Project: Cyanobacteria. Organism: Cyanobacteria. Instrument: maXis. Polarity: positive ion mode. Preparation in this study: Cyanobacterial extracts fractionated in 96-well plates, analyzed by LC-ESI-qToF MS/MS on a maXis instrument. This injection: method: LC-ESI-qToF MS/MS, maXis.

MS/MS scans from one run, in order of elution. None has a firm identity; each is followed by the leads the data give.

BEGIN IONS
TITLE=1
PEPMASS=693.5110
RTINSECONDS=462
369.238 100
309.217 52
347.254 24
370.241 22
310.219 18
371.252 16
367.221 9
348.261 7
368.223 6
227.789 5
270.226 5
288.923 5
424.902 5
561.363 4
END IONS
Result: Ion formula probably C44H69O6+. This ion alone may not settle the call. Estimated probability 0.85.
Assigned peaks: 369.238 C24H33O3+; 347.254 C22H35O3+

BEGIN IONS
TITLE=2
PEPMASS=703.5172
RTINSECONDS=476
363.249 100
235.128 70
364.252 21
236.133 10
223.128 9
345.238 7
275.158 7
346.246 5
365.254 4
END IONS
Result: Ion formula probably C40H72NaO8+. This ion alone may not settle the call. Estimated probability 0.59.
Assigned peaks: 275.158 C15H24NaO3+; 235.128 C12H20NaO3+

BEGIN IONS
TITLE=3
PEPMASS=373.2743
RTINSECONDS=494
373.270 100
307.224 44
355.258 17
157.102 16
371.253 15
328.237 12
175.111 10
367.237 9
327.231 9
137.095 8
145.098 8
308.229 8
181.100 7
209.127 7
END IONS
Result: Ion formula probably C24H37O3+.

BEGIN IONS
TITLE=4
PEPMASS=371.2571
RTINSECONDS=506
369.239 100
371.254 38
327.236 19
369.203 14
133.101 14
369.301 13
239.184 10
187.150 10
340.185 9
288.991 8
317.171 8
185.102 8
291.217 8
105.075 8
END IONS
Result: Ion formula probably C22H36NaO3+. This ion alone may not settle the call.
